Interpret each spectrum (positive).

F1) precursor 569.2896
55.0548, 66 C4H7+ / 67.0546, 41 C5H7+ / 69.0703, 67 C5H9+ / 79.0544, 45 C6H7+ / 81.0701, 58 C6H9+ / 83.0856, 119 C6H11+ / 93.0699, 57 C7H9+ / 95.0858, 59 C7H11+ / 97.0646, 44 C6H9O+ / 97.1013, 127 C7H13+ / 99.0443, 56 C5H7O2+ / 107.0858, 100 C8H11+ / 109.0649, 61 C7H9O+ / 109.1014, 56 C8H13+ / 111.0807, 54 C7H11O+ / 119.0853, 42 C9H11+ / 123.0805, 65 / 125.0962, 195 / 133.1009, 41 C10H13+ / 135.0803, 46 C9H11O+ / 149.0961, 55 C10H13O+ / 153.0904, 46 C9H13O2+ / 165.0906, 51 C10H13O2+ / 167.1068, 39 C10H15O2+ / 183.0627, 42 C7H12NaO4+ / 183.1003, 83 C8H16NaO3+ / 189.1117, 96 C9H17O4+ / 197.0781, 48 C8H14NaO4+ / 211.0944, 90 C9H16NaO4+ / 227.1279, 153 C12H19O4+ / 245.1381, 82 C12H21O5+ / 289.1789, 41 / 381.1884, 163 C18H30NaO7+ / 395.2046, 52 / 409.2282, 75 / 569.2924, 999 precursor
Call: Best ion formula, uncertain: C27H46NaO11+. This ion alone may not settle the call. Elutes at 4.4 min.

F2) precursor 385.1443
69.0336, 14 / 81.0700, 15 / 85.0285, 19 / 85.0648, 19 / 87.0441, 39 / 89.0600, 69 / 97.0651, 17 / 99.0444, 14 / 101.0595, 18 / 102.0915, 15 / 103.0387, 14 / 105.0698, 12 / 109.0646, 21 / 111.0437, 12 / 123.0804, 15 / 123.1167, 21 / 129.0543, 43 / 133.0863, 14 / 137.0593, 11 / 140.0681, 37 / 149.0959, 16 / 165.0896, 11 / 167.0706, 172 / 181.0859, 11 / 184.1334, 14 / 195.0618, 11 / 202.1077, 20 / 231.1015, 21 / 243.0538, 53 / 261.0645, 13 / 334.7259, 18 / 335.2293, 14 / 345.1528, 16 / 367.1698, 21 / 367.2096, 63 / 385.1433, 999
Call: Low-mass fragments fit 133.0863 C6H13O3+, 123.1167 C9H15+, 105.0698 C8H9+, 103.0387 C4H7O3+, 99.0444 C5H7O2+, 97.0651 C6H9O+, 89.0600 C4H9O2+, 87.0441 C4H7O2+, 85.0285 C4H5O2+, 81.0700 C6H9+, 69.0336 C4H5O+. Possible markers: 89.0600 (polyethylene glycol unit). Elutes at 1.9 min.

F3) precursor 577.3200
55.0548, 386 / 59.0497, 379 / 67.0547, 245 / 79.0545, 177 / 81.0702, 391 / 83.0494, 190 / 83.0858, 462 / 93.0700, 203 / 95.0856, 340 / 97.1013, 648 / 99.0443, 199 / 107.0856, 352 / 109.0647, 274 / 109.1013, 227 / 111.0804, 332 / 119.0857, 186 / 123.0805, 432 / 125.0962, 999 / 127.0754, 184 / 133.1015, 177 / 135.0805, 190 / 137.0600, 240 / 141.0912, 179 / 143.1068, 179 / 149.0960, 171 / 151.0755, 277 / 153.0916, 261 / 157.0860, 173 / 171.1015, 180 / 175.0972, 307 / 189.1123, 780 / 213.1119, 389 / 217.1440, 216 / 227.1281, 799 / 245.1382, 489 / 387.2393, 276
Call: Low-mass fragments fit 133.1015 C10H13+, 119.0857 C9H11+, 109.1013 C8H13+, 107.0856 C8H11+, 99.0443 C5H7O2+, 97.1013 C7H13+, 95.0856 C7H11+, 93.0700 C7H9+, 83.0858 C6H11+, 83.0494 C5H7O+, 81.0702 C6H9+, 79.0545 C6H7+, 67.0547 C5H7+, 59.0497 C3H7O+, 55.0548 C4H7+. Tentative formulas, best first: C28H49O12+ 0.37. Elutes at 4.1 min.

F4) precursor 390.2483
55.0548, 129 C4H7+ / 57.0705, 72 C4H9+ / 67.0546, 73 C5H7+ / 69.0338, 61 C4H5O+ / 71.0859, 123 C5H11+ / 79.0544, 85 C6H7+ / 81.0702, 127 C6H9+ / 83.0493, 65 C5H7O+ / 83.0858, 122 C6H11+ / 85.0651, 67 C5H9O+ / 93.0699, 105 C7H9+ / 95.0491, 92 C6H7O+ / 95.0856, 136 C7H11+ / 97.1013, 236 C7H13+ / 98.1046, 85 / 99.0442, 105 C5H7O2+ / 107.0856, 580 C8H11+ / 109.0648, 80 C7H9O+ / 109.1013, 78 C8H13+ / 111.0807, 81 C7H11O+ / 119.0856, 68 C9H11+ / 121.1012, 118 / 123.0805, 83 / 125.0962, 407 / 126.0996, 112 / 135.0807, 100 C9H11O+ / 143.1067, 143 C8H15O2+ / 149.0235, 596 C8H5O3+ / 149.0962, 166 C10H13O+ / 153.0910, 81 C9H13O2+ / 167.0341, 79 C8H7O4+ / 167.1068, 999 C10H15O2+ / 171.1015, 65 C9H15O3+ / 189.1120, 191 C9H17O4+ / 190.1151, 60 / 213.1122, 90 C11H17O4+
Call: Ion C19H36NO7+, likely [M+NH4]+ of C19H32O7; structure open. Elutes at 3.8 min.

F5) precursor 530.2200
140.0682, 23 / 161.0599, 22 / 167.0704, 91 C9H11O3+ / 193.0862, 82 C11H13O3+ / 196.0883, 23 / 204.0783, 80 / 205.0862, 99 C12H13O3+ / 205.8573, 22 / 209.0963, 98 C15H13O+ / 211.1118, 66 C15H15O+ / 218.0938, 24 / 224.0834, 36 / 225.0910, 67 C15H13O2+ / 227.1070, 74 C15H15O2+ / 237.0912, 96 C16H13O2+ / 239.1069, 458 C16H15O2+ / 249.1120, 22 / 253.0855, 20 / 255.1017, 266 C16H15O3+ / 269.1372, 26 / 283.0959, 944 C17H15O4+ / 283.1503, 66 / 284.0978, 26 / 287.1270, 62 C17H19O4+ / 300.0993, 24 / 303.1221, 234 C17H19O5+ / 315.1222, 999 / 316.1243, 30 / 333.1331, 706 C18H21O6+ / 334.1382, 20 / 351.1443, 819 C18H23O7+ / 352.1459, 23
Call: Best ion formula, uncertain: C24H36NO12+. Elutes at 2.0 min.

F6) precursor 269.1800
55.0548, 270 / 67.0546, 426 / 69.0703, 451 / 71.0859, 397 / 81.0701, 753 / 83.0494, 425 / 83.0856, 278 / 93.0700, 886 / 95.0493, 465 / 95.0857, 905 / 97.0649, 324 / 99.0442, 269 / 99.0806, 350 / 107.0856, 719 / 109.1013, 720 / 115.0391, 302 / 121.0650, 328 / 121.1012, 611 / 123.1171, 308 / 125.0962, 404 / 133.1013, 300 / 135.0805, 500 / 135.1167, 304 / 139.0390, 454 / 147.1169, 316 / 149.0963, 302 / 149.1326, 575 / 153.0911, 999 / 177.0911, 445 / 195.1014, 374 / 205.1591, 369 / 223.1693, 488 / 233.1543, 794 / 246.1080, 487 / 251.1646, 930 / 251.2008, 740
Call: Low-mass fragments fit 149.1326 C11H17+, 133.1013 C10H13+, 123.1171 C9H15+, 109.1013 C8H13+, 95.0857 C7H11+, 93.0700 C7H9+, 83.0856 C6H11+, 81.0701 C6H9+, 71.0859 C5H11+, 69.0703 C5H9+, 67.0546 C5H7+, 55.0548 C4H7+. Elutes at 4.2 min.

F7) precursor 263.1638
55.0548, 140 C4H7+ / 67.0546, 111 C5H7+ / 69.0702, 216 C5H9+ / 71.0495, 106 C4H7O+ / 79.0545, 141 C6H7+ / 81.0701, 243 C6H9+ / 83.0857, 119 C6H11+ / 91.0544, 97 C7H7+ / 93.0700, 174 C7H9+ / 95.0493, 212 C6H7O+ / 95.0856, 151 C7H11+ / 97.1013, 295 C7H13+ / 99.0441, 499 C5H7O2+ / 99.0804, 98 C6H11O+ / 105.0700, 108 C8H9+ / 107.0492, 173 C7H7O+ / 107.0856, 213 C8H11+ / 109.0649, 116 C7H9O+ / 119.0855, 125 C9H11+ / 121.1011, 253 / 123.0442, 252 C7H7O2+ / 125.0962, 246 / 133.0649, 356 C9H9O+ / 137.0597, 108 C8H9O2+ / 139.1118, 159 C9H15O+ / 145.1014, 140 C11H13+ / 149.0600, 107 C9H9O2+ / 151.0755, 531 C9H11O2+ / 163.1119, 872 C11H15O+ / 175.0758, 156 C11H11O2+ (loss of C5H12O) / 193.0860, 729 C11H13O3+ (loss of C5H10) / 205.1224, 272 C13H17O2+ (loss of C3H6O) / 243.1065, 999 / 245.0697, 279 / 259.0851, 183 / 263.1632, 390 precursor
Call: The ion is C16H23O3+. Elutes at 4.2 min.

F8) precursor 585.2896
85.0285, 8 C4H5O2+ / 89.0592, 8 C4H9O2+ / 97.0287, 38 C5H5O2+ / 107.0496, 8 C7H7O+ / 123.0433, 8 C7H7O2+ / 137.0599, 10 C8H9O2+ / 140.0685, 26 / 151.0394, 13 C8H7O3+ / 153.0549, 42 C8H9O3+ / 163.0759, 9 C10H11O2+ / 167.0703, 113 C9H11O3+ / 168.0785, 68 C9H12O3+• / 173.0599, 16 C11H9O2+ / 174.0648, 7 / 181.0495, 106 C9H9O4+ / 183.0651, 9 C9H11O4+ / 187.0759, 11 C12H11O2+ / 191.0705, 82 C11H11O3+ / 192.0735, 28 / 193.0869, 15 C11H13O3+ / 203.0710, 28 C12H11O3+ / 205.0857, 42 C12H13O3+ / 205.7900, 8 / 206.0896, 8 / 219.1012, 13 C13H15O3+ / 221.0818, 15 C12H13O4+ / 249.1118, 14 C14H17O4+ / 251.0919, 10 C13H15O5+ / 305.1324, 10 / 325.1629, 10 / 325.1971, 11 / 369.1309, 9 / 447.3459, 12 / 485.3044, 13 / 491.9589, 8 / 585.2889, 999 precursor
Call: Tentatively dodecaethylene glycol, OCCOCCOCCOCCOCCOCCOCCOCCOCCOCCOCCOCCO (C24H50O13, [M+K]+). This ion alone may not settle the call. Elutes at 2.4 min.

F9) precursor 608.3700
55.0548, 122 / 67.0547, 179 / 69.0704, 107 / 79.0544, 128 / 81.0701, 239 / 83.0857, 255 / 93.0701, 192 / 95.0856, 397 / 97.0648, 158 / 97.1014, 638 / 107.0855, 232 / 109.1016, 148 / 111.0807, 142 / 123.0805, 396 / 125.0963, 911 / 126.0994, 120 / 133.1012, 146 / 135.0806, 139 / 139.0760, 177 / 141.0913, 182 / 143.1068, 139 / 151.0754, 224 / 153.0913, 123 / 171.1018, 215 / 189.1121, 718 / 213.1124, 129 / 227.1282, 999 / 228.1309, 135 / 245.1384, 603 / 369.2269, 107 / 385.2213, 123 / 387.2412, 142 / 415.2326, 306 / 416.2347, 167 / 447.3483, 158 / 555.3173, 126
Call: Low-mass fragments fit 141.0913 C8H13O2+, 133.1012 C10H13+, 111.0807 C7H11O+, 109.1016 C8H13+, 107.0855 C8H11+, 97.1014 C7H13+, 95.0856 C7H11+, 93.0701 C7H9+, 83.0857 C6H11+, 81.0701 C6H9+, 79.0544 C6H7+, 69.0704 C5H9+, 67.0547 C5H7+, 55.0548 C4H7+. Elutes at 4.3 min.

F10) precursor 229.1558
56.0500, 135 C3H6N+ / 67.0546, 88 C5H7+ / 69.0703, 71 C5H9+ / 81.0701, 22 / 91.0543, 32 / 93.0700, 38 / 95.0492, 27 / 95.0856, 154 C7H11+ / 99.0441, 83 C5H7O2+ / 109.1013, 292 C8H13+ / 111.0805, 24 / 111.1169, 34 / 119.0856, 79 C9H11+ / 125.0960, 20 / 136.1121, 39 / 137.0962, 148 C9H13O+ (loss of C2H8N2O2) / 154.1228, 999 C9H16NO+ (loss of C2H5NO2) / 155.1263, 28 / 163.0754, 20 / 180.1019, 44 C10H14NO2+ (loss of CH7NO) / 186.1490, 979 C10H20NO2+ (loss of HNCO) / 187.1524, 35
Call: Ion C11H21N2O3+, likely [M+H]+ of C11H20N2O3; structure open. Elutes at 2.8 min.
Candidates for C11H20N2O3 [M+H]+, with the chance of each: Desthiobiotin methyl ester, COC(=O)CCCCCC1NC(=O)NC1C: 30%; something else: 70%

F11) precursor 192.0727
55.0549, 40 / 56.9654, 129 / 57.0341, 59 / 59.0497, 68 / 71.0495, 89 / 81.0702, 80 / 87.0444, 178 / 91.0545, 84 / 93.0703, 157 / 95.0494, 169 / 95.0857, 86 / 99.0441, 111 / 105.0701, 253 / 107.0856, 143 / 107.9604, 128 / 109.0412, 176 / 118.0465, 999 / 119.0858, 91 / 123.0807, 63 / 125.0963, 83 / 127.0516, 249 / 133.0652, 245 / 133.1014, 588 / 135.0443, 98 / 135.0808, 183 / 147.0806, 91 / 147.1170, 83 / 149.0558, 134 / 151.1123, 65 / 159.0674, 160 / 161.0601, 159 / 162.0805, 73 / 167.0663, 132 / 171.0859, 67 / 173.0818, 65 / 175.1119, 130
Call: Low-mass fragments fit 119.0858 C9H11+, 95.0494 C6H7O+, 71.0495 C4H7O+. Elutes at 1.0 min.

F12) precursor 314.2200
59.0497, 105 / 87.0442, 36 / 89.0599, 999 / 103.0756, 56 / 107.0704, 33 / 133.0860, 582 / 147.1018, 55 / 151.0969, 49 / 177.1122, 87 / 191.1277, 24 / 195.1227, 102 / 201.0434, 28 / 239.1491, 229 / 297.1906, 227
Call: Low-mass fragments fit 103.0756 C5H11O2+, 89.0599 C4H9O2+, 59.0497 C3H7O+. Possible markers: 89.0599 (polyethylene glycol unit). Elutes at 1.8 min.

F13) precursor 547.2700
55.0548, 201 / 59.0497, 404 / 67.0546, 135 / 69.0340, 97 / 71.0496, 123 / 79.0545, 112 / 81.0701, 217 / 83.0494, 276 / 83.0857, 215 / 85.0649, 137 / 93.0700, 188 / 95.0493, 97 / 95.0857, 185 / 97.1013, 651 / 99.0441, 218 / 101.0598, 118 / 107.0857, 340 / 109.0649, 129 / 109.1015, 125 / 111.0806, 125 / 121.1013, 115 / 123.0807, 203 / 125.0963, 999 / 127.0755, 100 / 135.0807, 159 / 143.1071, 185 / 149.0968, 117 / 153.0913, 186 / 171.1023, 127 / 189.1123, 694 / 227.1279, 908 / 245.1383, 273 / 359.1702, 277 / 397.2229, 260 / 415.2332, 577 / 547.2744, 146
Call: Low-mass fragments fit 171.1023 C9H15O3+, 149.0968 C10H13O+, 143.1071 C8H15O2+, 135.0807 C9H11O+, 109.1015 C8H13+, 107.0857 C8H11+, 97.1013 C7H13+, 95.0857 C7H11+, 93.0700 C7H9+, 83.0857 C6H11+, 83.0494 C5H7O+, 81.0701 C6H9+, 79.0545 C6H7+, 71.0496 C4H7O+, 69.0340 C4H5O+, 67.0546 C5H7+, 59.0497 C3H7O+, 55.0548 C4H7+. Tentative formulas, best first: C24H44NaO12+ 0.11. Elutes at 4.3 min.

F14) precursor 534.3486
59.0497, 39 / 87.0442, 85 C4H7O2+ / 89.0598, 999 C4H9O2+ / 103.0755, 24 / 107.0703, 22 / 131.0704, 32 / 133.0860, 634 C6H13O3+ / 147.1017, 34 / 177.1123, 170 C8H17O4+ / 193.1588, 22 / 211.1694, 26 / 447.3471, 26
Call: Ion C23H52NO12+, likely [M+NH4]+ of C23H48O12; structure open. Likely class: Organooxygen compounds. Elutes at 2.5 min.
Candidates for C23H48O12 [M+NH4]+, with the chance of each: COCCOCCOCCOCCOCCOCCOCCOCCOCCOCCOCCO: 13%; CC(O)COCCOCCOCCOCCOCCOCCOCCOCCOCCOCCO: 4%; something else: 83%

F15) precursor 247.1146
56.9653, 31 / 81.0700, 25 / 84.9598, 31 / 99.0440, 22 / 109.0649, 28 / 123.0803, 21 / 124.0870, 36 / 173.0488, 78 / 181.0859, 23 / 183.0330, 23 / 191.0592, 84 / 193.0869, 22 / 201.0438, 105 / 215.0893, 999 C8H16NaO5+ (loss of CH4O) / 219.0548, 91 / 219.0900, 35 / 224.9276, 29 / 229.0382, 34 / 237.0651, 45 / 247.1151, 564 precursor
Call: Best ion formula, uncertain: C9H20NaO6+. This ion alone may not settle the call. Elutes at 0.6 min.

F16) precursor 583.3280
67.0052, 6 / 107.0492, 10 / 137.0599, 8 / 151.0392, 15 C8H7O3+ / 165.0915, 10 / 167.0705, 37 C9H11O3+ / 177.0550, 14 C10H9O3+ / 181.0499, 87 C9H9O4+ / 184.0730, 11 / 187.0756, 10 / 209.0807, 11 C11H13O4+ / 217.0892, 9 / 219.1019, 13 C13H15O3+ / 233.1172, 9 / 249.1121, 279 C14H17O4+ / 251.1274, 9 / 267.1559, 79 / 321.1315, 12 / 339.1421, 12 / 339.1809, 12 / 370.1399, 10 / 387.1439, 15 / 402.1673, 9 / 447.3456, 10 / 551.9540, 8 / 575.3859, 9 / 583.3313, 999 precursor
Call: Ion C25H52NaO13+, likely [M+Na]+ of C25H52O13; structure open. Likely class: Organooxygen compounds. This ion alone may not settle the call. Elutes at 2.6 min.

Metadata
Source: Homo sapiens
MS platform: Q Exactive
Study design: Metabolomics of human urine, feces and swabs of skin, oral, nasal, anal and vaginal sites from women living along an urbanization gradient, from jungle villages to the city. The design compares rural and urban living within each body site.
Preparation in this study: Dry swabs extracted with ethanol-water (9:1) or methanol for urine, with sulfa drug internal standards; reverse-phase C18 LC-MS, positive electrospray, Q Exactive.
Method: C18 positive ESI, Q Exactive
Clinical group: healthy
Extract: ethanol-water (9:1)
Material: oral cavity
Data set: Amerindians UrbanizationGradient
Keywords: feces, urine, skin, urban
